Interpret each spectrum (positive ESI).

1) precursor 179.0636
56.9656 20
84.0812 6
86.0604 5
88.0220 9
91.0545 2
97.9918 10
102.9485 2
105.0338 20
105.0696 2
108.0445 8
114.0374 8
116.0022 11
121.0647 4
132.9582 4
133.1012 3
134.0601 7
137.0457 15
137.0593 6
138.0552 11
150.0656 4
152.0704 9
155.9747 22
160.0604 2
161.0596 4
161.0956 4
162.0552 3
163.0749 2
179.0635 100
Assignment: By mass alone: 105.0696 C8H9+, 91.0545 C7H7+. The spectrum may be mixed. Eluted at 504 s. CE 30.

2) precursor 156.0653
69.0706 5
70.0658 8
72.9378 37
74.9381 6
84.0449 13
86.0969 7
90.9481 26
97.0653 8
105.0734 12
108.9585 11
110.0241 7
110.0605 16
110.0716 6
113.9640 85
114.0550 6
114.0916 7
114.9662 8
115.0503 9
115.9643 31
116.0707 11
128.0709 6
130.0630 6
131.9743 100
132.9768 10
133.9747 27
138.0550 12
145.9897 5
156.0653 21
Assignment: Ion formula probably C7H10NO3+. This spectrum alone may not be enough to confirm it. Some main peaks are unassigned, so the spectrum may be mixed. The spectrum may be mixed. Eluted at 504 s. CE 30.

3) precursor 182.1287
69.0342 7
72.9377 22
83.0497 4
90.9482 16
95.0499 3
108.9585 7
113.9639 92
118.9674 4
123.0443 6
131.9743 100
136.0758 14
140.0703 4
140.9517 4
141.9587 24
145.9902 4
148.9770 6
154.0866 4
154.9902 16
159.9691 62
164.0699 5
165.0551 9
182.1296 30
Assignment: Ion formula probably C9H16N3O+. Another ion of the same compound would help confirm this. Some main peaks are unassigned, so the spectrum may be mixed. The spectrum may be mixed. Eluted at 504 s. CE 30.

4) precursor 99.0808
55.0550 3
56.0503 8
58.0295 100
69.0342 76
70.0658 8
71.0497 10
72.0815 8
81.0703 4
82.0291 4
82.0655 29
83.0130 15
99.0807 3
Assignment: Ion formula probably C6H11O+. Some main peaks are unassigned, so the spectrum may be mixed. The spectrum may be mixed. Eluted at 504 s. CE 30.

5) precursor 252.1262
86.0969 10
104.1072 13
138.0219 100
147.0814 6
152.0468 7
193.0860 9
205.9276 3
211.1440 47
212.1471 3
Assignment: By mass alone: 104.1072 C5H14NO+, 86.0969 C5H12N+. Eluted at 505 s. CE 30.

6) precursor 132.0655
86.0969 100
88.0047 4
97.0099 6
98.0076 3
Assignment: Ion formula probably C5H10NO3+. Some main peaks are unassigned, so the spectrum may be mixed. The spectrum may be mixed. Eluted at 504 s. CE 30.

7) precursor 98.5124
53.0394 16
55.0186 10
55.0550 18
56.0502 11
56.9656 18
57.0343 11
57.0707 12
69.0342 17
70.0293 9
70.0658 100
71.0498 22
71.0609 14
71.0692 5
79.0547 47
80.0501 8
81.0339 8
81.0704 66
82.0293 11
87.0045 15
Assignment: Not annotated. The spectrum may be mixed. Eluted at 505 s. CE 30.

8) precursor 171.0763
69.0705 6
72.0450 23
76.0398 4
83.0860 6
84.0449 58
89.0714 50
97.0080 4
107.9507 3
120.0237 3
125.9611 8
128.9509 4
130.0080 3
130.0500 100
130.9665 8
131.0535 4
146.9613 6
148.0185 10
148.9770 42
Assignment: [M+H-H2O]+ of C7H12N2O4; best candidate, uncertain: Aceglutamide, CC(=O)NC(CCC(N)=O)C(=O)O. Estimated probability 0.55. The spectrum may be mixed. Eluted at 504 s. CE 30.
Candidates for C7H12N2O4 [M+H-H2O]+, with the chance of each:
0.55 Aceglutamide, CC(=O)NC(CCC(N)=O)C(=O)O
0.45 none of these
Fragment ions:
69.0705 C5H9+
72.0450 C3H6NO+
83.0860 C6H11+
84.0449 C4H6NO+
89.0714 C3H9N2O+
130.0500 C5H8NO3+

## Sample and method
Source: Mus musculus
Instrument: Thermo Q Exactive Orbitrap
Time: day 21 after surgery
Treatment: sham surgery
Strain: C57BL/6
Method: positive mode
Material: kidney
Sample: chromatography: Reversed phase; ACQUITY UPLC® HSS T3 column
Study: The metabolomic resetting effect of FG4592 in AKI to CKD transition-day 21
